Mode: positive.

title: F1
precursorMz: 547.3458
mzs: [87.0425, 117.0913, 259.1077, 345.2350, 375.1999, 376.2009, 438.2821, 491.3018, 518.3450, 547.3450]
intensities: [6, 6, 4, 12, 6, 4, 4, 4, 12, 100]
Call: Low-mass fragments fit 117.0913 C6H13O2+. Observed at 7.3 min.

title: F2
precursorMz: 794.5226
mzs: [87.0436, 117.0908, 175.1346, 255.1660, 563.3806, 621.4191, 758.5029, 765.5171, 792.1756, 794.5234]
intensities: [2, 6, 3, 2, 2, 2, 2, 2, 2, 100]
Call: Mass differences fit 2 H2O to 758.5029. Low-mass fragments fit 87.0436 C4H7O2+. Observed at 8.6 min.

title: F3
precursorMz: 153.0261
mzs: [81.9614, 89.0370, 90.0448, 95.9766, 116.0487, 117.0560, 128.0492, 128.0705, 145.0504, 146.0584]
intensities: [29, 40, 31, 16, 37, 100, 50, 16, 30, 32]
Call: Unassigned. Observed at 0.8 min.

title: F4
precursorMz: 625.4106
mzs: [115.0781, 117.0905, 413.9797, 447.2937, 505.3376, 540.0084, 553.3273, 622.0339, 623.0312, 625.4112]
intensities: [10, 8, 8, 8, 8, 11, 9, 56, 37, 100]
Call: No confident match or formula. Observed at 8.8 min.

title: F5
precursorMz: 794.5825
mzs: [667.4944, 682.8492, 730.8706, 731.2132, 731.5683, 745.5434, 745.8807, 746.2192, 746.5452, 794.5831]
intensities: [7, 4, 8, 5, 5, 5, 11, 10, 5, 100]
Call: Not annotated. Observed at 10.8 min.

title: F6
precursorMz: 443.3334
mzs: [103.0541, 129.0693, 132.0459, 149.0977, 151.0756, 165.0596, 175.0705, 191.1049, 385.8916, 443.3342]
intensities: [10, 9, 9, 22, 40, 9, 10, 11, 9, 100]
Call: Low-mass fragments fit 129.0693 C10H9+, 103.0541 C8H7+. Observed at 7.8 min.

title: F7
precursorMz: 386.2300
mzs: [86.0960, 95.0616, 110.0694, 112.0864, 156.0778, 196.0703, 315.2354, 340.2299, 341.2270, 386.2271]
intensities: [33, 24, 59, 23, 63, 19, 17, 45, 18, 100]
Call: Low-mass fragments fit 112.0864 C5H10N3+, 86.0960 C5H12N+. Commonly read as 86.0960 (leucine or isoleucine immonium), though other structures fit. Observed at 1.8 min.

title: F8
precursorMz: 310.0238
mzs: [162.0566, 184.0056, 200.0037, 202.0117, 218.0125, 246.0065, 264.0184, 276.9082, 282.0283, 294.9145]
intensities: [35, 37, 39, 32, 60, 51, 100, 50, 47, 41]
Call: Tentative composition C12H9ClN3O5+. A better scan would help confirm this. Some main peaks are unassigned, so the spectrum may be mixed. Observed at 1.6 min.

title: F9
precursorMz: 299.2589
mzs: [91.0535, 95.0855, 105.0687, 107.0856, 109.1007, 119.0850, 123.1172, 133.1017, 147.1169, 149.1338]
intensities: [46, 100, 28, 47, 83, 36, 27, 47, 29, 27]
label: ["C7H7+", "C7H11+", null, "C8H11+ (C10H24O3 lost)", "C8H13+ (C10H22O3 lost)", "C9H11+ (C9H24O3 lost)", "C9H15+ (C9H20O3 lost)", "C10H13+ (C8H22O3 lost)", "C11H15+ (C7H20O3 lost)", null]
Call: Tentatively the lipid FA 18:1;O (C18H34O3, [M+H]+). Observed at 6.7 min.

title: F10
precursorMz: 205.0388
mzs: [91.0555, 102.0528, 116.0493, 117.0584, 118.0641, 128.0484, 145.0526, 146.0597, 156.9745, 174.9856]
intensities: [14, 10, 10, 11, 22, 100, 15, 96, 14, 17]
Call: No confident match or formula. Observed at 0.8 min.

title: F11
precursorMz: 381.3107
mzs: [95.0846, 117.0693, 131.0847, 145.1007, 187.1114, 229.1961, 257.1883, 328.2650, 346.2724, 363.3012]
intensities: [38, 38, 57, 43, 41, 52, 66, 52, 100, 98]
label: ["C7H11+", "C9H9+", "C10H11+", "C11H13+", "C13H15O+ (C9H26N2O2 lost)", null, null, "C22H34NO+ (2 H2O + NH3 lost)", "C22H36NO2+ (H2O + NH3 lost)", "C22H39N2O2+ (H2O lost)"]
Call: Likely formula C22H40N2O3 ([M+H]+, ion C22H41N2O3+). Observed at 4.5 min.
Ranked candidates for C22H40N2O3 [M+H]+: CCCCCC(O)C=CC1CCC(=O)C1CCCCC(=O)NCCCCN (in silico), p=0.13; none of these, p=0.87

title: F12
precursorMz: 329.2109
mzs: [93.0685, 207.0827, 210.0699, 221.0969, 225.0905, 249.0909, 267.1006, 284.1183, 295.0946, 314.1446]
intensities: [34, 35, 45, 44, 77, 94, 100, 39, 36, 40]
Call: Tentative composition C21H29O3+. Some main peaks are unassigned, so the spectrum may be mixed. Observed at 3.8 min.

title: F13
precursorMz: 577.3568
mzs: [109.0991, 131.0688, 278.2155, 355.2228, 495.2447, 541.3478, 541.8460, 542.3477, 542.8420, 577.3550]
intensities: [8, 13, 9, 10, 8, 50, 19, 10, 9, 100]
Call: No confident match or formula. Observed at 6.7 min.

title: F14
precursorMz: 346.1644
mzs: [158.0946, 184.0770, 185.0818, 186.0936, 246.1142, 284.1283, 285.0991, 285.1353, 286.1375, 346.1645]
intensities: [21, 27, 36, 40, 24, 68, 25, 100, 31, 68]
label: [null, null, "C9H13O4+ (C10H11NO lost)", null, null, "C17H18NO3+ (C2H6O2 lost)", "C16H15NO4+•", "C17H19NO3+•", null, "C19H24NO5+ (precursor)"]
Call: Tentative composition C19H24NO5+. Observed at 1.0 min.
Ranked candidates for C19H23NO5 [M+H]+: COC(=O)C12CCC(=O)c3ccc(C)c(c31)N(C(=O)OC(C)(C)C)C2, p=0.08; COC(=O)C12CCC(=O)c3c(C)ccc(c31)N(C(=O)OC(C)(C)C)C2, p=0.04; none of these, p=0.88

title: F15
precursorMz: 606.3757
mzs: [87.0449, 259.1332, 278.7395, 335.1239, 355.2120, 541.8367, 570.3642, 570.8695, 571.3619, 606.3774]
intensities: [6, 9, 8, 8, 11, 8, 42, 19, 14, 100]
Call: Low-mass fragments fit 87.0449 C4H7O2+. Observed at 6.9 min.

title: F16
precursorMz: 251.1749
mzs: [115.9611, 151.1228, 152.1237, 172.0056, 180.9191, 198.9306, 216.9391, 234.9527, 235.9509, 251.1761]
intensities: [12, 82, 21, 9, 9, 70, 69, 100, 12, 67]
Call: Low-mass fragments fit 151.1228 C9H15N2+. Observed at 2.1 min.

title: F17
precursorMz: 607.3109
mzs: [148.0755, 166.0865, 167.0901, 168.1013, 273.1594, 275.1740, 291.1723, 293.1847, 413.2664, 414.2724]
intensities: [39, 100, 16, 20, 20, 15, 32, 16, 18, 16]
label: ["C9H10NO+", "C9H12NO2+", null, "C9H14NO2+", "C16H21N2O2+", "C16H23N2O2+", "C19H21N3+•", "C16H25N2O3+", null, null]
Call: Tentative composition C33H43N4O7+. Likely class: Tetrapyrroles and derivatives. Observed at 4.8 min.

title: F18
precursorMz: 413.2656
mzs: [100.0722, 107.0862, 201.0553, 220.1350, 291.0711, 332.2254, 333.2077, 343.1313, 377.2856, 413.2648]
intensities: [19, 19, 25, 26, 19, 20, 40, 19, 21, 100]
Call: Tentative composition C24H38NaO4+. Some main peaks are unassigned, so the spectrum may be mixed. Observed at 4.3 min.

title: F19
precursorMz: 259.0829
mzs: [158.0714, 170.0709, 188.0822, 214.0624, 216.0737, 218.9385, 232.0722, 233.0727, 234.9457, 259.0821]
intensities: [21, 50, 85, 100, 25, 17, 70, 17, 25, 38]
label: ["C9H8N3+ (C3H3NO3 lost)", "C10H8N3+ (C2H3NO3 lost)", "C10H10N3O+ (C2HNO2 lost)", "C11H8N3O2+ (CH3NO lost)", null, null, "C11H10N3O3+ (HCN lost)", null, null, "C12H11N4O3+ (precursor)"]
Call: Likely formula C12H10N4O3 ([M+H]+, ion C12H11N4O3+). Observed at 2.6 min.
Ranked candidates for C12H10N4O3 [M+H]+: 11-hydroxylumichrome, Cc1cc2nc3[nH]c(=O)[nH]c(=O)c3nc2cc1CO, p=0.07; 8-methoxy-7-methyl-1H-benzo[g]pteridine-2,4-dione, COc1cc2nc3[nH]c(=O)[nH]c(=O)c3nc2cc1C, p=0.07; Cc1cc2[nH]c3nc(=O)[nH]c(=O)c-3nc2c(O)c1C (in silico), p=0.05; none of these, p=0.81

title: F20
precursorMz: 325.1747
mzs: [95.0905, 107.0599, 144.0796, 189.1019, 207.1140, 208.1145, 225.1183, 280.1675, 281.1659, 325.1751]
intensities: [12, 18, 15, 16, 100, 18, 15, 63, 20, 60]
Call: Low-mass fragments fit 107.0599 C6H7N2+. Observed at 1.8 min.

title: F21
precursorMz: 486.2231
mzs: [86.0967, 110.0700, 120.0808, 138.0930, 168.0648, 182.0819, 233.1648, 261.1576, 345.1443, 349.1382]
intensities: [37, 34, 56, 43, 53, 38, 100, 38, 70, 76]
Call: Low-mass fragments fit 120.0808 C8H10N+, 86.0967 C5H12N+. Commonly read as 120.0808 (phenylalanine immonium), 86.0967 (leucine or isoleucine immonium), though other structures fit. Observed at 4.0 min.

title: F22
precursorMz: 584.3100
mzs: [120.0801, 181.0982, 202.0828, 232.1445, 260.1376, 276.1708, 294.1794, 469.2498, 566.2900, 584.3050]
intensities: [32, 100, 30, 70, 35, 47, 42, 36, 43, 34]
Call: Low-mass fragments fit 120.0801 C8H10N+. Commonly read as 120.0801 (phenylalanine immonium), though other structures fit. Observed at 3.6 min.

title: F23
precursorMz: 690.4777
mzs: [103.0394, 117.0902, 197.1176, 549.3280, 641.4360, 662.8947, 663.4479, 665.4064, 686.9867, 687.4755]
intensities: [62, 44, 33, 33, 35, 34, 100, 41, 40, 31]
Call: Low-mass fragments fit 103.0394 C4H7O3+. Observed at 8.4 min.

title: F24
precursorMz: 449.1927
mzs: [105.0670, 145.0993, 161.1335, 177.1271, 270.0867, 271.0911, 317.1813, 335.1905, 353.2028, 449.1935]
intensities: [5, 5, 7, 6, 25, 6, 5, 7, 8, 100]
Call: The ion is C25H30NaO6+. Another ion of the same compound would help confirm this. Observed at 6.6 min.

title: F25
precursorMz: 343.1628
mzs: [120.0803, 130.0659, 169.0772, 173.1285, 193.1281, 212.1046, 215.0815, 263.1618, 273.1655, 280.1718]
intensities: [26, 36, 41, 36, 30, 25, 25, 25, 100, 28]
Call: The ion is C17H24N2NaO4+. Another ion of the same compound would help confirm this. Observed at 4.0 min.

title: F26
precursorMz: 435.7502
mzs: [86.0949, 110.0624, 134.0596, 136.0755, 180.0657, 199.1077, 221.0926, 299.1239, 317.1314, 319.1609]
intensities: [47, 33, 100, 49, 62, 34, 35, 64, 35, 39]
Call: Not annotated. Observed at 3.0 min.

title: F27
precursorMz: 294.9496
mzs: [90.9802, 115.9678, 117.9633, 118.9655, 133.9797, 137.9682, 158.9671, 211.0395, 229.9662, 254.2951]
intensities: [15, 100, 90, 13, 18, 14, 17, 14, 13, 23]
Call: Likely inorganic or metal-containing ion. Observed at 12.7 min.

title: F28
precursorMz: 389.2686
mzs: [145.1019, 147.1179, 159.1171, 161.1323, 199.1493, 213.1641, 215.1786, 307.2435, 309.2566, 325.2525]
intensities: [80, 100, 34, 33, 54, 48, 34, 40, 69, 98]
label: ["C11H13+", null, "C12H15+", "C12H17+", "C15H19+ (C9H18O4 lost)", "C16H21+ (C8H16O4 lost)", "C16H23+ (C8H14O4 lost)", "C23H31+ (CH6O4 lost)", "C23H33+ (CH4O4 lost)", "C23H33O+ (CH2O2 + H2O lost)"]
Call: The ion is C24H37O4+. Observed at 5.8 min.

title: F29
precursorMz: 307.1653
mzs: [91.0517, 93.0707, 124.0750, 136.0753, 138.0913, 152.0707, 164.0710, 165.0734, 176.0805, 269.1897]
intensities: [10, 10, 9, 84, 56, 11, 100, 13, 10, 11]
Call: Low-mass fragments fit 93.0707 C7H9+. Tentative formulas, best first: C16H23N2O4+ 0.49. Observed at 3.5 min.

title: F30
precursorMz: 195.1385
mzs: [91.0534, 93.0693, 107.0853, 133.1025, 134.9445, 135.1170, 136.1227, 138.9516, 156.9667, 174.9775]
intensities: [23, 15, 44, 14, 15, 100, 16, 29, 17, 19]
label: ["C7H7+ (C5H12O2 lost)", "C7H9+ (C5H10O2 lost)", "C8H11+ (C4H8O2 lost)", null, null, "C10H15+ (C2H4O2 lost)", null, null, null, null]
Call: Tentative composition C12H19O2+. Observed at 3.0 min.
Ranked candidates for C12H18O2 [M+H]+: C=C(C)C1CC=C(C)C(OC(C)=O)C1, p=0.27; Myrtenyl acetate, CC(=O)OCC1=CCC2CC1C2(C)C, p=0.05; Pinocarvyl acetate, trans-, C=C1C(OC(C)=O)CC2CC1C2(C)C, p=0.04; none of these, p=0.64

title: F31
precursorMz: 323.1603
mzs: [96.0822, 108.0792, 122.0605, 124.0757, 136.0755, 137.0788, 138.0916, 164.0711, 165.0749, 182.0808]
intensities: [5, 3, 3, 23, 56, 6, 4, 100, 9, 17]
label: [null, null, null, "C7H10NO+ (C9H13NO4 lost)", "C8H10NO+ (C8H13NO4 lost)", null, null, "C9H10NO2+ (C7H13NO3 lost)", null, "C9H12NO3+ (C7H11NO2 lost)"]
Call: Tentative composition C16H23N2O5+. Observed at 3.2 min.

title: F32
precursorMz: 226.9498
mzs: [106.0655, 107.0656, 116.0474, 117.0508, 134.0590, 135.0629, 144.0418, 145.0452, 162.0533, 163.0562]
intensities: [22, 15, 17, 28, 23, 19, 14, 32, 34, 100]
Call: Unassigned. Observed at 0.5 min.

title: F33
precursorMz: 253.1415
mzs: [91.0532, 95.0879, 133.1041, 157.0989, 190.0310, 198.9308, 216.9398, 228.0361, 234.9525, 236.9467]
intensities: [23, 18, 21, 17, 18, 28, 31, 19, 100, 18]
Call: Unknown. Observed at 3.0 min.

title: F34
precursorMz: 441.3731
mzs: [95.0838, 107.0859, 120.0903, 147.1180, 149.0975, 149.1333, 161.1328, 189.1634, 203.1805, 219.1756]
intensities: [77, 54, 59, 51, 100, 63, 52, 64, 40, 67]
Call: The ion is C30H49O2+. Some main peaks are unassigned, so the spectrum may be mixed. Observed at 7.3 min.

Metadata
Sample origin: Mus musculus
Acquired on: maXis
Study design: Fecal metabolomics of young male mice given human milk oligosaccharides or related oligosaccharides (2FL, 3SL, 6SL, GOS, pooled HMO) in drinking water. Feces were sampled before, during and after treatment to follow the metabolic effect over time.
Material: feces
Treatment: drinking water only (control)
Treatment stage: Post-treatment
Time: day after treatment: d17
Method: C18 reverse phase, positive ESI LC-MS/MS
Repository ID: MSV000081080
